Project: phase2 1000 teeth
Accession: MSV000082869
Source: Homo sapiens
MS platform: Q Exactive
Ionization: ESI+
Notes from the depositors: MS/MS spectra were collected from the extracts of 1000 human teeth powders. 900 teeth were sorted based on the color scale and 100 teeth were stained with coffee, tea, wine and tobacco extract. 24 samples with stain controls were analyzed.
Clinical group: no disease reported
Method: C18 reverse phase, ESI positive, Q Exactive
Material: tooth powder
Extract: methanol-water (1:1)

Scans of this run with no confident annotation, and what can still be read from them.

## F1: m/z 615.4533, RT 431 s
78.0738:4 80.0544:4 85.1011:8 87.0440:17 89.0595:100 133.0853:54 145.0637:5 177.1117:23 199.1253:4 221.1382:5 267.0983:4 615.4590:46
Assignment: Best ion formula, uncertain: C32H66NNaO6P+. What was isolated is the M+1 isotope of that ion. Estimated probability 0.51.

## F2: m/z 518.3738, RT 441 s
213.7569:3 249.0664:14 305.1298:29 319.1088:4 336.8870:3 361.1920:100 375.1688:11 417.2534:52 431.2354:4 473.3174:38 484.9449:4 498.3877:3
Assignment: Precursor loses C2H7N to 473.3174. Ranked ion formulas (unconfirmed): C31H53NO3P+ 0.26.

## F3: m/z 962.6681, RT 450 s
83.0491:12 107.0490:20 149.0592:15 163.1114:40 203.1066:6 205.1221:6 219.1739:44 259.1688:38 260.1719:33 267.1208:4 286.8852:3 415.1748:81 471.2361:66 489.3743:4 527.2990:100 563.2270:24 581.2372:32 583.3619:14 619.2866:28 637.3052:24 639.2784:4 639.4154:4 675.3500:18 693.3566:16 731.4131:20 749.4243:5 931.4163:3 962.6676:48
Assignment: Fragments with one fitting formula: 163.1114 C11H15O+, 107.0490 C7H7O+, 83.0491 C5H7O+.

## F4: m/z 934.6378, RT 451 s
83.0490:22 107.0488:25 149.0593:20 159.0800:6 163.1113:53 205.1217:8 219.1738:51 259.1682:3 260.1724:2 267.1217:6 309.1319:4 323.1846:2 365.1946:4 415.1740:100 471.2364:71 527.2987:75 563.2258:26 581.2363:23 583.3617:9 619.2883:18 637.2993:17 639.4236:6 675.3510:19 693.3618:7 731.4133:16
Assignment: Likely CC(C)(C)c1cc(CCC(=O)OCC(CO)(COC(=O)CCc2cc(C(C)(C)C)c(O)c(C(C)(C)C)c2)COC(=O)CCc2cc(C(C)(C)C)c(O)c(C(C)(C)C)c2)cc(C(C)(C)C)c1O (C56H84O10, [M+NH4]+). Estimated probability 0.75.
Possible structures for C56H84O10 [M+NH4]+ (probability): CC(C)(C)c1cc(CCC(=O)OCC(CO)(COC(=O)CCc2cc(C(C)(C)C)c(O)c(C(C)(C)C)c2)COC(=O)CCc2cc(C(C)(C)C)c(O)c(C(C)(C)C)c2)cc(C(C)(C)C)c1O: 75% | none of these: 25%
Peak assignments: 83.0490: C5H7O+ | 107.0488: C7H7O+ hydroxybenzyl | 149.0593: C9H9O2+ | 159.0800: C11H11O+ | 163.1113: C11H15O+ | 205.1217: C13H17O2+ | 219.1738: C15H23O+ (piece *Cc1cc(C(C)(C)C)c(O)c(C(C)(C)C)c1) | 267.1217: C14H19O5+ | 309.1319: C16H21O6+ | 415.1740: C23H27O7+ | 471.2364: C27H35O7+ | 527.2987: C31H43O7+ | 581.2363: C32H37O10+ | 583.3617: C35H51O7+ | 637.2993: C36H45O10+ | 639.4236: C39H59O7+ | 693.3618: C40H53O10+

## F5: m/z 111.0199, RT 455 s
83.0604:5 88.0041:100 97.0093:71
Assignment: Best ion formula, uncertain: C2H8O3P+. This scan alone may not settle the call.

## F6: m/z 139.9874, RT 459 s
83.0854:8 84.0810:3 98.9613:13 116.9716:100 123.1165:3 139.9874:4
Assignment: Likely inorganic or metal-containing ion. This scan alone may not settle the call. Estimated probability 0.78.

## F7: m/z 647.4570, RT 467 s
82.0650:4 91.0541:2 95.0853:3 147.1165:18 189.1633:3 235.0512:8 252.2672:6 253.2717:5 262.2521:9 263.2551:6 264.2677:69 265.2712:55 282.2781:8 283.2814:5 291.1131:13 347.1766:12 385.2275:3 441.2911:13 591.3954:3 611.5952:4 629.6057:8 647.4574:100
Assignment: Best ion formula, uncertain: C42H64O3P+. This scan alone may not settle the call.

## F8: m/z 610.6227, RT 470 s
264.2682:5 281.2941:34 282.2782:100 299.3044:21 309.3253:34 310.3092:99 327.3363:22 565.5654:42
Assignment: Best ion formula, uncertain: C38H80N3O2+. This ion alone may not settle the call. Estimated probability 0.67.
Peak assignments: 264.2682: C18H34N+ | 281.2941: C18H37N2+ | 282.2782: C18H36NO+ | 299.3044: C18H39N2O+ | 309.3253: C20H41N2+ | 310.3092: C20H40NO+ | 327.3363: C20H43N2O+ | 565.5654: C36H73N2O2+ (loss of C2H7N)
